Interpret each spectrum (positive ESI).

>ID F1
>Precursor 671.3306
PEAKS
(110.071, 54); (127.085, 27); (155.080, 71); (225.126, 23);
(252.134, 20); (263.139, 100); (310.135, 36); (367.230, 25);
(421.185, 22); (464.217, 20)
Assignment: Small ions: 155.080 C7H11N2O2+, 127.085 C6H11N2O+, 110.071 C5H8N3+. Commonly read as 110.071 (histidine immonium), though other structures fit. tR 238 s.

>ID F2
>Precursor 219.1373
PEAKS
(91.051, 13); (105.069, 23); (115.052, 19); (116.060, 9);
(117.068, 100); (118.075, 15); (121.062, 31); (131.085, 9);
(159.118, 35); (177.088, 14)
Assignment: Best ion formula, uncertain: C14H19O2+. This spectrum alone may not be enough to confirm it. tR 283 s.

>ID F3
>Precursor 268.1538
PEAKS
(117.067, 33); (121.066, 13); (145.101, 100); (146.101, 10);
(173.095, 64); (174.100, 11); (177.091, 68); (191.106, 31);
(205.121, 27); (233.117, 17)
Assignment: Precursor loses H2O + NH3 to 233.117, C3H9NO2 to 177.091. tR 287 s.

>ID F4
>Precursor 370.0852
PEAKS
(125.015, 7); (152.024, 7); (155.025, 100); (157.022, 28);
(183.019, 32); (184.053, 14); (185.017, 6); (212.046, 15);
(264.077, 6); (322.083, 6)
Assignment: Best ion formula, uncertain: C17H21ClNO4S+. tR 291 s.
Ranked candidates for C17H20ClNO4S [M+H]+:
- COC(=O)C(c1ccccc1Cl)N1CCC(SC)C(=CC(=O)O)C1 (in silico) (0.14)
- none of these (0.86)
Peak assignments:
- 264.077 C14H15ClNO2+
- 212.046 C10H11ClNO2+
- 185.017 C9H10ClS+
- 184.053 C9H12O2S+•
- 183.019 C9H8ClO2+
- 155.025 C8H8ClO+
- 152.024 C8H7ClN+
- 125.015 C7H6Cl+

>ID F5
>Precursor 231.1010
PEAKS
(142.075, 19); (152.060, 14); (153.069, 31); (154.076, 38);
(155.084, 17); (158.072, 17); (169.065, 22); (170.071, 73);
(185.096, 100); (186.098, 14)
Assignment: Best ion formula, uncertain: C14H15O3+. This spectrum alone may not be enough to confirm it. tR 298 s.
Peak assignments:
- 170.071 C12H10O+•
- 158.072 C11H10O+•
- 155.084 C12H11+
- 154.076 C12H10+•
- 153.069 C12H9+

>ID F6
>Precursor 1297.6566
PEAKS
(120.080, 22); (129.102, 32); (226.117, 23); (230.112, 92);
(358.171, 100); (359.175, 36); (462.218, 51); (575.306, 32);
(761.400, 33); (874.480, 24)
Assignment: Small ions: 129.102 C6H13N2O+, 120.080 C8H10N+. Commonly read as 120.080 (phenylalanine immonium), though other structures fit. tR 311 s.

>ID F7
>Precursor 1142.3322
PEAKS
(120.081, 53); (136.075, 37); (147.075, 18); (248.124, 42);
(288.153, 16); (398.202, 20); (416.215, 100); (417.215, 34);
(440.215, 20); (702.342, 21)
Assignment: Small ions: 147.075 C5H11N2O3+, 136.075 C8H10NO+. Commonly read as 136.075 (tyrosine immonium), though other structures fit. tR 339 s.

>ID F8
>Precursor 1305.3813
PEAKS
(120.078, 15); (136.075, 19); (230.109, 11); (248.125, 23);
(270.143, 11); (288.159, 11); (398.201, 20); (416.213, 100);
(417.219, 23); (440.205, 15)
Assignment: Small ions: 136.075 C8H10NO+. Commonly read as 136.075 (tyrosine immonium), though other structures fit. tR 341 s.

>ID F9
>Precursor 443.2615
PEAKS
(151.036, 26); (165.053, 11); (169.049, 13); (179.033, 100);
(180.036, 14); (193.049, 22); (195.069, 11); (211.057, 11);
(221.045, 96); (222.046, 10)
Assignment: Small ions: 169.049 C9H5N4+. tR 414 s.

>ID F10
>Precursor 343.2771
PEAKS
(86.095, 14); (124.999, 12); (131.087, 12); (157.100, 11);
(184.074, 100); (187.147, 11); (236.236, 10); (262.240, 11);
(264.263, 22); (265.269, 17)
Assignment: No annotation. tR 516 s.

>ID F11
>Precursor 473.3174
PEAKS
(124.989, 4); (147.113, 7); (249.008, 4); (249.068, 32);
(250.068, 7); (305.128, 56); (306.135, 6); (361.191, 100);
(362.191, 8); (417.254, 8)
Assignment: Likely formula C29H45O3P ([M+H]+, ion C29H46O3P+). tR 542 s.

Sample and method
Organism or sample type: Homo sapiens
Instrument: maXis
Material: plasma
Project: S aureus infection biomarkers
